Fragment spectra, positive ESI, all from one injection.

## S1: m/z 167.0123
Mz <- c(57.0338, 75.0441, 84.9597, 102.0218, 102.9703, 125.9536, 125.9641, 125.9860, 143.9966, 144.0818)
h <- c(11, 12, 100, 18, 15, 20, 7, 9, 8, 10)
Probably not a sample metabolite as such: calcium adduct ion, CaC5H7N2O2+. Estimated probability 0.60. Observed at 281 s.

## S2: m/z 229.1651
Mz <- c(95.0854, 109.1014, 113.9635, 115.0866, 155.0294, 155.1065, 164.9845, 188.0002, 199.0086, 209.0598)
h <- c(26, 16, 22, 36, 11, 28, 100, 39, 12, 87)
The ion is C10H21N4O2+. This scan alone may not settle the call. Much of the strong signal is not assigned to this ion. Observed at 281 s.

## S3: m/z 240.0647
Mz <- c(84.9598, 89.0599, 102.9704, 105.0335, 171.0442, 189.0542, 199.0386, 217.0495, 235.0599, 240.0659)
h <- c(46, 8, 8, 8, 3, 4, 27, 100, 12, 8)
Probably not a sample metabolite as such: calcium adduct ion, CaC8H14N3O3+. Estimated probability 0.84. Observed at 281 s.

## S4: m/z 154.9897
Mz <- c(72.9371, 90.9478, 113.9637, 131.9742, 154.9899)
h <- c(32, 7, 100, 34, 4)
Likely inorganic or metal-containing ion. Estimated probability 0.80. Observed at 281 s.

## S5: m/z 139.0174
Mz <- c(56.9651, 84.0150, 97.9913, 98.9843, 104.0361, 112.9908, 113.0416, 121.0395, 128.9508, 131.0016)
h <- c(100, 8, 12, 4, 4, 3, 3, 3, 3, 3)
Probably not a sample metabolite as such: calcium adduct ion, CaC4H7N2O+. Estimated probability 0.92. Observed at 282 s.

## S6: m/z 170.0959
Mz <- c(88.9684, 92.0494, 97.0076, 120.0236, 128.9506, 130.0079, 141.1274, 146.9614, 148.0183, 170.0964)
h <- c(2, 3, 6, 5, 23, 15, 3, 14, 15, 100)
Tentative composition C12H12N+. Observed at 282 s.

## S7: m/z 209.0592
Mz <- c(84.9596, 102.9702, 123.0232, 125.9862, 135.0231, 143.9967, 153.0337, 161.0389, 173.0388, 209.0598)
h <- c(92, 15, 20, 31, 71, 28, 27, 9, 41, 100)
Probably not a sample metabolite as such: calcium adduct ion, CaC8H13N2O2+. This scan alone may not settle the call. Estimated probability 0.80. Observed at 283 s.

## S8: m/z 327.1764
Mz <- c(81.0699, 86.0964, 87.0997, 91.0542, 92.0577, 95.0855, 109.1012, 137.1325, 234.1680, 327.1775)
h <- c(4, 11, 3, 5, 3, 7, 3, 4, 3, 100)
Small ions: 137.1325 C10H17+, 109.1012 C8H13+, 95.0855 C7H11+, 91.0542 C7H7+, 86.0964 C5H12N+, 81.0699 C6H9+. Possible markers: 91.0542 (benzyl or tropylium), 86.0964 (leucine or isoleucine immonium). No confident formula. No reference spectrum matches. Observed at 283 s.

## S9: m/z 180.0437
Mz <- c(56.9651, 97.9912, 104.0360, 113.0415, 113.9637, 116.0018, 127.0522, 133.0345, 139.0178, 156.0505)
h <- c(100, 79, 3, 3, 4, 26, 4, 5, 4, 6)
Probably not a sample metabolite as such: calcium adduct ion, CaC6H10N3O+. Estimated probability 0.94. Observed at 284 s.

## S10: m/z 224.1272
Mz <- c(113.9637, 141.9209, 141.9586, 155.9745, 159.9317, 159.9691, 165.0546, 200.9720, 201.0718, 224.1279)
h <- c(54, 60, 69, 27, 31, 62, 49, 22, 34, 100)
Tentative composition C12H18NO3+. This spectrum alone may not be enough to confirm it. Much of the strong signal is not assigned to this ion. Observed at 285 s.

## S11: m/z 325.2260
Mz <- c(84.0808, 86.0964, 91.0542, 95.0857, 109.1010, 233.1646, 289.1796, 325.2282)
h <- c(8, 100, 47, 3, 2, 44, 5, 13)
Likely Denatonium, CC[N+](CC)(CC(=O)Nc1c(C)cccc1C)Cc1ccccc1 (C21H29N2O, [M]+). Class: Carboxylic acids and derivatives. Estimated probability 0.89. Observed at 286 s.
Possible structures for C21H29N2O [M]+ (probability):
  Denatonium, CC[N+](CC)(CC(=O)Nc1c(C)cccc1C)Cc1ccccc1 (89%)
  something else (11%)
Peak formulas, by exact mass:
  84.0808: C5H10N+
  86.0964: C5H12N+
  91.0542: C7H7+ benzyl/tropylium
  233.1646: C14H21N2O+
  325.2282: C21H29N2O+ (precursor)

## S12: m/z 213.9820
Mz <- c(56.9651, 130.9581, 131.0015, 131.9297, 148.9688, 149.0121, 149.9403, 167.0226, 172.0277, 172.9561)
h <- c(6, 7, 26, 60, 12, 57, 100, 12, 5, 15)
Likely inorganic or metal-containing ion. Estimated probability 0.80. Observed at 286 s.

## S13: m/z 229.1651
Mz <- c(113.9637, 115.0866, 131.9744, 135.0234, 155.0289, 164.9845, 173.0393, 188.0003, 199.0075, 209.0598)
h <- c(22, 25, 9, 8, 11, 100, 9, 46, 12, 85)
The ion is C10H21N4O2+. This scan alone may not settle the call. Much of the strong signal is not assigned to this ion. Observed at 287 s.

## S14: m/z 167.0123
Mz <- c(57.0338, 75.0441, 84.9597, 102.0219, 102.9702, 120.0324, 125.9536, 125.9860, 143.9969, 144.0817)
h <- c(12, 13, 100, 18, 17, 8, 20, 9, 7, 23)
Probably not a sample metabolite as such: calcium adduct ion, CaC5H7N2O2+. Estimated probability 0.60. Observed at 287 s.

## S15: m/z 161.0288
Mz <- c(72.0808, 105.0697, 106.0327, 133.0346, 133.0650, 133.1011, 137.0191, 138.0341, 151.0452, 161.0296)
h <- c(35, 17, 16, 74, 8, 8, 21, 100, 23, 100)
Probably not a sample metabolite as such: magnesium adduct ion, MgC4H9O5+. Estimated probability 0.55. Observed at 287 s.

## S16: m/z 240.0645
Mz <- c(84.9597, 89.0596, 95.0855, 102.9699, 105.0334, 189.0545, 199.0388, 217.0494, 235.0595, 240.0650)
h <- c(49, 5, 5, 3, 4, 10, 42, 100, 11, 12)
Probably not a sample metabolite as such: calcium adduct ion, CaC8H14N3O3+. Estimated probability 0.84. Observed at 287 s.

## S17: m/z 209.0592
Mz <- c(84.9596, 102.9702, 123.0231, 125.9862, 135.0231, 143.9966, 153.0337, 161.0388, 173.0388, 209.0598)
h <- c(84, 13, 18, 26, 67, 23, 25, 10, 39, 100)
Probably not a sample metabolite as such: calcium adduct ion, CaC8H13N2O2+. This scan alone may not settle the call. Estimated probability 0.80. Observed at 288 s.

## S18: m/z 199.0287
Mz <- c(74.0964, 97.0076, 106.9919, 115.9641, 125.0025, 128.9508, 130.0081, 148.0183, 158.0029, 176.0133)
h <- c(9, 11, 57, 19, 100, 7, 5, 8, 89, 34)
Likely inorganic or metal-containing ion. This scan alone may not settle the call. Estimated probability 0.78. Observed at 289 s.

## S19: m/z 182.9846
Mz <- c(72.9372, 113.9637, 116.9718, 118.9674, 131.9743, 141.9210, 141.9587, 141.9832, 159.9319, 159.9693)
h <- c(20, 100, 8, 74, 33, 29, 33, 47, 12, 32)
Likely inorganic or metal-containing ion. Estimated probability 0.80. Observed at 289 s.

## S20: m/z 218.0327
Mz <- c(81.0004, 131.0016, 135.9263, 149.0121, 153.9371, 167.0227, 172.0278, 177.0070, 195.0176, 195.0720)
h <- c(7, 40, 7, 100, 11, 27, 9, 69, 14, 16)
Likely metal adduct ion. Estimated probability 0.84. Observed at 289 s.

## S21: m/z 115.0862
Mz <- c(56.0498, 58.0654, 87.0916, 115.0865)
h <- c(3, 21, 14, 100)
Tentatively 1,3-Dimethyl-2-imidazolidinone, CN1CCN(C)C1=O (C5H10N2O, [M+H]+). Estimated probability 0.68. Observed at 290 s.
Possible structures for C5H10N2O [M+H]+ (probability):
  1,3-Dimethyl-2-imidazolidinone, CN1CCN(C)C1=O (68%)
  1-methylpiperazin-2-one, CN1CCNCC1=O (7%)
  something else (25%)
Peak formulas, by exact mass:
  56.0498: C3H6N+
  58.0654: C3H8N+
  87.0916: C4H11N2+
  115.0865: C5H11N2O+ (precursor)

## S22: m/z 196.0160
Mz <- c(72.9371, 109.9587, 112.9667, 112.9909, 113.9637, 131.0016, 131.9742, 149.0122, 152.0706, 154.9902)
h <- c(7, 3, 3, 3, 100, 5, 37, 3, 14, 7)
Probably not a sample metabolite as such: iron adduct ion, FeC6H10N3O+. Estimated probability 0.86. Observed at 290 s.

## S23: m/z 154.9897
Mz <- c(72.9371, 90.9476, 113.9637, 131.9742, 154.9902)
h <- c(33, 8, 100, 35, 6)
Likely inorganic or metal-containing ion. Estimated probability 0.80. Observed at 292 s.

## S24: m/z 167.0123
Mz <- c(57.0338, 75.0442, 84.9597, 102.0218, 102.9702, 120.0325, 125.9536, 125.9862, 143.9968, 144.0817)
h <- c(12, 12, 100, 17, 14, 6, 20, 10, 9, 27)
Probably not a sample metabolite as such: calcium adduct ion, CaC5H7N2O2+. Estimated probability 0.60. Observed at 293 s.

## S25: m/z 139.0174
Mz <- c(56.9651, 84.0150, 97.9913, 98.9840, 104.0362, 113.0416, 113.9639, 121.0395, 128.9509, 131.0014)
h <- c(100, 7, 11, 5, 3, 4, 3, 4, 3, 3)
Probably not a sample metabolite as such: calcium adduct ion, CaC4H7N2O+. Estimated probability 0.92. Observed at 293 s.

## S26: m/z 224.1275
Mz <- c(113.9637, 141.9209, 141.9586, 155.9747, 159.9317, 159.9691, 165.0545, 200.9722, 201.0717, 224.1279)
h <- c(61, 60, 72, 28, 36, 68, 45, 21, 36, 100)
Tentative composition C12H18NO3+. This spectrum alone may not be enough to confirm it. Much of the strong signal is not assigned to this ion. Observed at 293 s.

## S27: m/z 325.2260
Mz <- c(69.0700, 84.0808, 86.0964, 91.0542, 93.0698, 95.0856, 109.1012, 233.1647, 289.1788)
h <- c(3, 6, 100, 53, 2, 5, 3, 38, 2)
Likely Denatonium, CC[N+](CC)(CC(=O)Nc1c(C)cccc1C)Cc1ccccc1 (C21H29N2O, [M]+). Class: Carboxylic acids and derivatives. Estimated probability 0.89. Observed at 293 s.
Possible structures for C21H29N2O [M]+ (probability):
  Denatonium, CC[N+](CC)(CC(=O)Nc1c(C)cccc1C)Cc1ccccc1 (89%)
  something else (11%)
Peak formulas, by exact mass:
  84.0808: C5H10N+
  86.0964: C5H12N+
  91.0542: C7H7+ benzyl/tropylium
  95.0856: C7H11+
  233.1647: C14H21N2O+

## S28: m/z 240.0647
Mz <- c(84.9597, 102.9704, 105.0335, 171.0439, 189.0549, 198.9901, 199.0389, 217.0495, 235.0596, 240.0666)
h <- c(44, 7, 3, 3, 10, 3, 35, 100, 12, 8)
Probably not a sample metabolite as such: calcium adduct ion, CaC8H14N3O3+. Estimated probability 0.84. Observed at 293 s.

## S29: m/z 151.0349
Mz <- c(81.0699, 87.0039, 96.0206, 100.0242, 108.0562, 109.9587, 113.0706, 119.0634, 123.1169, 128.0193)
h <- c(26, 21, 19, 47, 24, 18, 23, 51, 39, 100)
No confident formula. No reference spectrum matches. Observed at 294 s.

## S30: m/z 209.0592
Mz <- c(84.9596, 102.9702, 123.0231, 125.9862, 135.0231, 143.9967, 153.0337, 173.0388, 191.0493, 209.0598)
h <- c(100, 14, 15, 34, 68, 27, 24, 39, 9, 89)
Probably not a sample metabolite as such: calcium adduct ion, CaC8H13N2O2+. This scan alone may not settle the call. Estimated probability 0.80. Observed at 294 s.

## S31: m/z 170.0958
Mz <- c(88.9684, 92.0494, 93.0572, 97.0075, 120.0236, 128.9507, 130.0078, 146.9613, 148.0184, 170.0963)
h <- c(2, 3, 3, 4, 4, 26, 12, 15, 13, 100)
Tentative composition C12H12N+. Observed at 295 s.

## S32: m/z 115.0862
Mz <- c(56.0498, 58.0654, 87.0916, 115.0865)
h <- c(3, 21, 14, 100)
Tentatively 1,3-Dimethyl-2-imidazolidinone, CN1CCN(C)C1=O (C5H10N2O, [M+H]+). Estimated probability 0.68. Observed at 295 s.
Possible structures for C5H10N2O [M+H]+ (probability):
  1,3-Dimethyl-2-imidazolidinone, CN1CCN(C)C1=O (68%)
  1-methylpiperazin-2-one, CN1CCNCC1=O (7%)
  something else (25%)
Peak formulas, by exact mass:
  56.0498: C3H6N+
  58.0654: C3H8N+
  87.0916: C4H11N2+
  115.0865: C5H11N2O+ (precursor)

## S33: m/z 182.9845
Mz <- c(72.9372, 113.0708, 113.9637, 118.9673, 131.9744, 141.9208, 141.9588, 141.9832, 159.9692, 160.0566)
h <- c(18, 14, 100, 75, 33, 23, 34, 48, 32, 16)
Likely inorganic or metal-containing ion. Estimated probability 0.80. Observed at 296 s.

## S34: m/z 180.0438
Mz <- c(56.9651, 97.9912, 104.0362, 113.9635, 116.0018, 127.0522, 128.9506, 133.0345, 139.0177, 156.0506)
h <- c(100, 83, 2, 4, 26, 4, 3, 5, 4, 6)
Probably not a sample metabolite as such: calcium adduct ion, CaC6H10N3O+. Estimated probability 0.94. Observed at 297 s.

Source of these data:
Species: Loxodonta africana
MS platform: Q Exactive
Study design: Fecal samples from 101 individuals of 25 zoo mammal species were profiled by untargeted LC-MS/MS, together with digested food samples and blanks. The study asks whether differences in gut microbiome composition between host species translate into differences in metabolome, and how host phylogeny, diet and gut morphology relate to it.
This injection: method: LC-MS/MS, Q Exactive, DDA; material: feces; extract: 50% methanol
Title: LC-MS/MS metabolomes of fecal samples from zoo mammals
